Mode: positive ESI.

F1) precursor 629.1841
    137.0592 : 100.00% <C8H9O2+>
    311.1279 : 58.15%
    279.1015 : 51.12% <C18H15O3+>
    175.0750 : 48.85% <C11H11O2+>
    289.0528 : 36.74% <C9H14NaO9+>
    251.1064 : 35.03% <C17H15O2+>
    291.1010 : 27.00% <C19H15O3+>
    161.0594 : 25.98% <C10H9O2+>
    187.0749 : 24.78% <C12H11O2+>
    199.0750 : 19.12% <C13H11O2+>
    345.1102 : 18.01% <C22H17O4+>
    184.0490 : 13.61% <C10H9NaO2+•>
    323.1287 : 12.59%
    292.1092 : 8.63%
    247.0745 : 8.15% <C17H11O2+>
    263.1062 : 6.81% <C18H15O2+>
    295.1326 : 4.45% <C19H19O3+>
    259.0752 : 4.22% <C18H11O2+>
    280.1094 : 3.74%
    408.1168 : 3.35%
    294.1625 : 2.90%
    242.8180 : 2.86%
    91.0158 : 2.63%
Annotation: C29H34NaO14+; most likely C29H34O14 as [M+Na]+. No structure assigned. Likely class: 2-arylbenzofuran flavonoids. RT = 9.9 min.
Structure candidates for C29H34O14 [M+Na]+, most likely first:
- 0.14 COc1cc(C2Oc3c(OC)cc(C=CCOC4OC(COC(=O)CC(=O)O)C(O)C(O)C4O)cc3C2CO)ccc1O (in silico)
- 0.86 none of these

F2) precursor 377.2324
    153.0545 : 100.00% <C8H9O3+>
    193.0860 : 38.50% <C11H13O3+>
    125.0594 : 23.83% <C7H9O2+>
    169.0495 : 21.80% <C8H9O4+>
    179.0703 : 20.89% <C10H11O3+>
    161.0597 : 14.58% <C10H9O2+>
    191.0707 : 11.19%
    167.0703 : 9.33% <C9H11O3+>
    175.0755 : 9.22% <C11H11O2+>
    95.0851 : 8.62% <C7H11+>
    137.0597 : 7.28% <C8H9O2+>
    105.0694 : 7.27% <C8H9+>
    205.0862 : 7.09% <C12H13O3+>
    91.0537 : 7.04% <C7H7+>
    123.0439 : 6.84% <C7H7O2+>
    81.0695 : 6.71% <C6H9+>
    177.0906 : 6.63% <C11H13O2+>
    119.0854 : 6.49% <C9H11+>
    131.0854 : 6.17% <C10H11+>
    163.0755 : 6.16% <C10H11O2+>
    139.0385 : 6.15% <C7H7O3+>
    203.0708 : 6.09%
    93.0694 : 6.01% <C7H9+>
    219.1023 : 5.20%
    121.1009 : 5.18% <C9H13+>
    133.1010 : 5.07% <C10H13+>
    147.0799 : 5.01% <C10H11O+>
    107.0851 : 4.73% <C8H11+>
    109.1007 : 4.68% <C8H13+>
    187.0754 : 4.68% <C12H11O2+>
    145.1013 : 4.55% <C11H13+>
    207.1016 : 4.54% <C12H15O3+>
    141.0550 : 4.52% <C7H9O3+>
    147.0444 : 4.32% <C9H7O2+>
    133.0645 : 4.15% <C9H9O+>
    173.0594 : 4.07% <C11H9O2+>
Annotation: C22H33O5+; most likely C22H32O5 as [M+H]+. No structure assigned. RT = 9.9 min

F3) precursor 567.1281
    539.1334 : 100.00% <C31H23O9+>
    447.1074 : 86.87%
    418.1045 : 54.54% <C24H18O7+•>
    419.1123 : 46.19% <C24H19O7+>
    567.1280 : 45.56% <C32H23O10+ precursor>
    415.0815 : 44.58%
    121.0281 : 28.52% <C7H5O2+>
    326.0785 : 27.05%
    446.0997 : 18.95%
    431.0766 : 14.73%
    423.3255 : 11.19%
    203.1426 : 9.77%
    331.0819 : 9.47%
    432.0838 : 9.44%
    403.0811 : 7.38% <C23H15O7+>
    387.0863 : 6.14%
    282.0891 : 5.94%
    441.3372 : 5.39%
    189.1634 : 4.31%
    325.0716 : 4.23%
    467.1489 : 4.19%
    175.1482 : 4.17%
    429.0952 : 4.14% <C25H17O7+>
    375.0869 : 3.91%
    173.1324 : 3.80%
    199.1487 : 3.77%
    308.0685 : 3.73%
    415.0224 : 3.59%
    327.0804 : 3.14%
    205.1586 : 3.01%
    397.0705 : 2.98%
    445.0905 : 2.95%
    311.0517 : 2.91%
    221.1523 : 2.86%
    469.3333 : 2.77%
    219.1375 : 2.76%
Annotation: C32H23O10+; most likely C32H22O10 as [M+H]+. No structure assigned. RT = 10.1 min

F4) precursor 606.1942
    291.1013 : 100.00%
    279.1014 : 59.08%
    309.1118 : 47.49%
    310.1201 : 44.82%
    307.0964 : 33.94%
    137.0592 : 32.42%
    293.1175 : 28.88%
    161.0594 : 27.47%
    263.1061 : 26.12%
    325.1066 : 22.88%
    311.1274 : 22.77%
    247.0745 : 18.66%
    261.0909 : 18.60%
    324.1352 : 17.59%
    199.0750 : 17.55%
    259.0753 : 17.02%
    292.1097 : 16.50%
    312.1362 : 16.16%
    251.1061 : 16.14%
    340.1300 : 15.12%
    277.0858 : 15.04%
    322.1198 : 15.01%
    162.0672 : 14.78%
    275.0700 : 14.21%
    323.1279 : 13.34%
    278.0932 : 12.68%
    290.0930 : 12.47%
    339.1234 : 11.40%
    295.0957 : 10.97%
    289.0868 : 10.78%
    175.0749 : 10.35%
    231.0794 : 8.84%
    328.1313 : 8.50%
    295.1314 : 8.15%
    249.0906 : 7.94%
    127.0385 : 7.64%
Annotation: Fragments with one fitting formula: 137.0592 C8H9O2+, 127.0385 C6H7O3+. RT = 9.9 min

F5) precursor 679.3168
    193.1583 : 100.00% <C13H21O+>
    135.1163 : 82.86% <C10H15+>
    211.1691 : 82.47% <C13H23O2+>
    175.1476 : 66.36% <C13H19+>
    109.1007 : 41.55% <C8H13+>
    127.0386 : 28.15% <C6H7O3+>
    119.0851 : 23.35% <C9H11+>
    145.0490 : 16.77% <C6H9O4+>
    137.0956 : 15.69% <C9H13O+>
    207.0655 : 15.27%
    133.1008 : 14.79% <C10H13+>
    103.0387 : 11.49% <C4H7O3+>
    85.0277 : 9.84% <C4H5O2+>
    177.0544 : 9.06% <C10H9O3+>
    123.0802 : 8.83% <C8H11O+>
    151.1114 : 8.65% <C10H15O+>
    137.0598 : 7.65% <C8H9O2+>
    149.1325 : 7.28% <C11H17+>
    261.1334 : 7.19% <C12H21O6+>
    175.0388 : 6.48% <C10H7O3+>
    95.0851 : 6.30% <C7H11+>
    534.4983 : 5.81%
    261.0933 : 5.33%
    258.8851 : 5.32%
Annotation: C31H51O16+; most likely C31H50O16 as [M+H]+. No structure assigned. RT = 10.0 min

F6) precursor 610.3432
    326.2686 : 100.00% <C19H36NO3+>
    308.2582 : 87.16% <C19H34NO2+>
    344.2794 : 50.05% <C19H38NO4+>
    280.2632 : 25.20% <C18H34NO+>
    290.2476 : 19.29% <C19H32NO+>
    127.0383 : 18.36% <C6H7O3+>
    98.0594 : 13.15% <C5H8NO+>
    86.0595 : 12.93% <C4H8NO+>
    109.0277 : 9.76% <C6H5O2+>
    85.0278 : 9.48% <C4H5O2+>
    224.2366 : 8.60% <C15H30N+>
    145.0491 : 6.29% <C6H9O4+>
    231.0499 : 5.49% <C9H11O7+>
    242.2472 : 5.38% <C15H32NO+>
    159.0282 : 5.09% <C6H7O5+>
    105.0180 : 3.66%
    187.0589 : 3.41%
    100.0752 : 2.80%
    298.2733 : 2.80%
    97.0276 : 2.78%
    350.2672 : 2.71%
    116.0701 : 2.71%
    99.0434 : 2.65%
    95.0849 : 2.57%
    147.0283 : 2.48%
    592.3382 : 2.38%
    278.2480 : 2.36%
    212.1283 : 2.25%
    97.1007 : 2.25%
    211.2065 : 2.19%
    277.2187 : 2.17%
    308.2282 : 2.16%
    135.1160 : 1.98%
    81.0332 : 1.78%
    154.9554 : 1.70%
    122.8902 : 1.56%
Annotation: Best ion formula, uncertain: C28H52NO13+. RT = 9.9 min

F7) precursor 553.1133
    504.0836 : 100.00% <C30H16O8+•>
    505.0915 : 56.49% <C30H17O8+>
    535.1028 : 39.38%
    399.0495 : 17.71%
    476.0890 : 16.41%
    433.0924 : 15.32%
    507.1068 : 15.20% <C30H19O8+>
    405.0977 : 9.90%
    464.0874 : 9.67%
    503.0752 : 8.02%
    304.9298 : 7.09%
    520.0807 : 6.82%
    436.0924 : 6.79%
    414.0733 : 6.39%
    121.0278 : 6.38% <C7H5O2+>
    415.0819 : 6.24%
    401.0653 : 6.10% <C23H13O7+>
    475.0794 : 3.90%
    337.0698 : 3.41%
    160.0751 : 3.31%
    448.0962 : 3.11%
    137.0596 : 2.61%
Annotation: C31H21O10+; most likely C31H20O10 as [M+H]+. No structure assigned. Likely class: Anthracenes. RT = 10.0 min

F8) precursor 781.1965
    153.0181 : 100.00% <C7H5O4+>
    601.1378 : 24.39% <C25H29O17+>
    341.1037 : 16.20%
    191.0340 : 12.08% <C10H7O4+>
    517.1162 : 11.31% <C21H25O15+>
    179.0341 : 9.99% <C9H7O4+>
    449.1242 : 6.14%
    219.0297 : 4.98%
    493.1165 : 4.31% <C19H25O15+>
    195.0291 : 3.93%
    261.0411 : 3.11%
    171.0282 : 2.88%
    281.0808 : 2.32%
    559.1240 : 2.18%
    542.4323 : 2.10%
    352.2819 : 1.68%
    334.9028 : 1.68%
Annotation: Best ion formula, uncertain: C38H37O18+. RT = 10.0 min

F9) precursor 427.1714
    186.0909 : 100.00% <C12H12NO+>
    144.0804 : 55.03% <C10H10N+>
    204.1015 : 51.37% <C12H14NO2+>
    184.0752 : 29.05% <C12H10NO+>
    158.0958 : 28.44% <C11H12N+>
    252.1012 : 22.99% <C16H14NO2+>
    162.0908 : 20.98% <C10H12NO+>
    374.1228 : 15.61% <C19H20NO7+>
    127.0386 : 14.94% <C6H7O3+>
    85.0280 : 13.99% <C4H5O2+>
    270.1126 : 12.71%
    174.0901 : 12.46% <C11H12NO+>
    224.1057 : 11.72% <C15H14NO+>
    159.0285 : 11.00% <C6H7O5+>
    225.1601 : 10.94%
    160.0756 : 9.42% <C10H10NO+>
    137.0591 : 8.97% <C8H9O2+>
    392.1356 : 8.91%
    168.0806 : 7.86% <C12H10N+>
    97.0279 : 7.84% <C5H5O2+>
    291.1010 : 7.84%
    330.1326 : 7.76% <C18H20NO5+>
    156.0805 : 7.15% <C11H10N+>
    231.0789 : 6.28% <C17H11O+>
    210.0899 : 5.28% <C14H12NO+>
    185.9382 : 5.20%
    157.0991 : 4.90%
    161.0594 : 4.78% <C10H9O2+>
    288.1216 : 4.75% <C16H18NO4+>
    105.0178 : 4.64% <C3H5O4+>
    281.1109 : 4.46%
Annotation: Best ion formula, uncertain: C19H27N2O9+. Another ion of the same compound would help confirm this. RT = 10.0 min

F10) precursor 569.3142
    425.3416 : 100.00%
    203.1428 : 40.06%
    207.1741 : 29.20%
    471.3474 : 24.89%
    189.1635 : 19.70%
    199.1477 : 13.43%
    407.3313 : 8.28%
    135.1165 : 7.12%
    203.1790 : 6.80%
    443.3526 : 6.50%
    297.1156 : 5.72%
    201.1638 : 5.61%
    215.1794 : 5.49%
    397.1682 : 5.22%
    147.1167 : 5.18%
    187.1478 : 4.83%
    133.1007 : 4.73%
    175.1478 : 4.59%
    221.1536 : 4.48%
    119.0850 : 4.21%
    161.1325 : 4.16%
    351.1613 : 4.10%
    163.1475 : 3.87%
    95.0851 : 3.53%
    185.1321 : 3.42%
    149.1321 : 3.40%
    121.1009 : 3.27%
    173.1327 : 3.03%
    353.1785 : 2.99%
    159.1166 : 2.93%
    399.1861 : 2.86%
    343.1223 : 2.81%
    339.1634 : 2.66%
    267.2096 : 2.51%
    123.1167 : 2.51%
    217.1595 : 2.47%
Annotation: C30H49O8S+; most likely C30H48O8S as [M+H]+. No structure assigned. RT = 10.1 min

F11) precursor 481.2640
    437.2146 : 100.00%
    395.2045 : 60.99% <C21H31O7+>
    177.1634 : 55.03% <C13H21+>
    195.1740 : 51.27% <C13H23O+>
    269.2110 : 21.06% <C16H29O3+>
    233.1513 : 17.52%
    377.1939 : 10.63% <C21H29O6+>
    97.1007 : 10.27% <C7H13+>
    419.2029 : 9.17%
    121.1011 : 7.19% <C9H13+>
    275.1630 : 6.79%
    95.0852 : 6.61% <C7H11+>
    437.1465 : 5.95%
    227.0527 : 5.70%
    81.0695 : 5.46% <C6H9+>
    271.0432 : 5.31%
    111.1162 : 4.91% <C8H15+>
    137.0599 : 4.88% <C8H9O2+>
    135.1163 : 4.57% <C10H15+>
    107.0849 : 4.49% <C8H11+>
    213.1857 : 4.46%
    168.0432 : 3.94%
    83.0856 : 3.81%
    301.9612 : 3.21%
    123.9050 : 3.18%
Annotation: C22H41O11+; most likely C22H40O11 as [M+H]+. No structure assigned. A better scan would help confirm this. RT = 10.1 min

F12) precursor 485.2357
    485.2353 : 100.00% <C22H38NaO10+ precursor>
    323.1823 : 14.73% <C16H28NaO5+>
    441.2447 : 8.10% <C21H38NaO8+>
    421.3125 : 3.73%
    305.1732 : 2.54%
    469.7545 : 2.33%
    201.1645 : 2.32%
    151.1548 : 2.14%
Annotation: C22H38NaO10+; most likely C22H38O10 as [M+Na]+. No structure assigned. A better scan would help confirm this. RT = 9.9 min

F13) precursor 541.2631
    541.2618 : 100.00% <C25H42NaO11+ precursor>
    331.1007 : 13.09% <C14H19O9+>
    529.3269 : 3.99%
    304.6778 : 3.03%
    96.0608 : 3.00%
    314.3086 : 2.91%
Annotation: Best ion formula, uncertain: C25H42NaO11+. A better scan would help confirm this. RT = 10.0 min.
Structure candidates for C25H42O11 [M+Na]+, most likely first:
- 0.13 Blumenol C O-[rhamnosyl-(1->6)-glucoside], CC1=CC(=O)CC(C)(C)C1CCC(C)OC1OC(COC2OC(C)C(O)C(O)C2O)C(O)C(O)C1O
- 0.87 none of these

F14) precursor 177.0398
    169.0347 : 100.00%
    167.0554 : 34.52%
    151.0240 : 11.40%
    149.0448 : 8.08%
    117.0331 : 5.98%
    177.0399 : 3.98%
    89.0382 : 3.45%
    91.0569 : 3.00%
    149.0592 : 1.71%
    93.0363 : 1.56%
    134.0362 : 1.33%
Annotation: Reads as siloxane background ion. RT = 10.1 min

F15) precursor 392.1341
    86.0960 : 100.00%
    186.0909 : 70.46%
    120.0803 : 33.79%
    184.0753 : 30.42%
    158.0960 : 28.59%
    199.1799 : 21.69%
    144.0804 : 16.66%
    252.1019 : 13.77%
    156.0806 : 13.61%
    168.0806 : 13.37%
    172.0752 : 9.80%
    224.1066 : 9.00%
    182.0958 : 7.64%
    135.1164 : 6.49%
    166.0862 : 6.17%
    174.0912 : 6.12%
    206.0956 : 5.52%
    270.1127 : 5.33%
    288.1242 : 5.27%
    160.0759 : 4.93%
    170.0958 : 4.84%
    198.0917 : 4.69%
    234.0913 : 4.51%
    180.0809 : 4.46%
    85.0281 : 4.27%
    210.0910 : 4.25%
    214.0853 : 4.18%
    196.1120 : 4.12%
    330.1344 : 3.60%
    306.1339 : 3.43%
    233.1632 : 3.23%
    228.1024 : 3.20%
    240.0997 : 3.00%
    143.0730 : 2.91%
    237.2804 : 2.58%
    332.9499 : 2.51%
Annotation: Fragments with one fitting formula: 168.0806 C12H10N+, 158.0960 C11H12N+, 156.0806 C11H10N+, 144.0804 C10H10N+, 135.1164 C10H15+, 120.0803 C8H10N+, 86.0960 C5H12N+. RT = 9.9 min

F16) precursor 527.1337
    255.0651 : 100.00% <C15H11O4+>
    281.0809 : 89.50% <C17H13O4+>
    384.0990 : 35.84% <C24H16O5+•>
    383.0909 : 14.10% <C24H15O5+>
    271.0601 : 12.44% <C15H11O5+>
    509.1225 : 10.14% <C30H21O8+>
    389.1016 : 5.81% <C23H17O6+>
    401.1017 : 4.41% <C24H17O6+>
    255.0340 : 3.10%
    255.0966 : 2.19%
    121.0280 : 2.18%
    374.0789 : 2.14%
    391.0794 : 2.04%
    402.4165 : 2.03%
    491.9207 : 1.91%
    287.0666 : 1.88%
    211.0037 : 1.76%
    121.1010 : 1.71%
    111.9976 : 1.68%
    86.0259 : 1.64%
    132.0071 : 1.64%
Annotation: C30H23O9+; most likely C30H22O9 as [M+H]+. No structure assigned. RT = 10.0 min

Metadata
Instrument: Orbitrap Fusion
Study design: Sorghum root metabolomics in response to colonization by arbuscular mycorrhizal fungi. Two sorghum accessions were inoculated with different mycorrhizal species or a mixture, and compared with non-inoculated roots.
Method: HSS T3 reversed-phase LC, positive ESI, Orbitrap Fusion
Run type: pooled QC
Data set: Sorghum Root Metabolomics
MassIVE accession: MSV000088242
